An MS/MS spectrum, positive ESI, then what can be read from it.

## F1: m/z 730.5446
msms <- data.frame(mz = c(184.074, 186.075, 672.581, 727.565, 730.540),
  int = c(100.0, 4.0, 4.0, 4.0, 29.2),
  assignment = c(NA, "C8H12NO4+", NA, NA, NA))
Interpretation: Ion C40H77NO8P+, likely [M+H]+ of C40H76NO8P; structure open. This scan alone may not settle the call. Confidence 0.80. It comes off at 6.0 min.

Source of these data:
Organism or sample type: Homo sapiens
Acquired on: maXis
Project: DrugMetabolism
Tags: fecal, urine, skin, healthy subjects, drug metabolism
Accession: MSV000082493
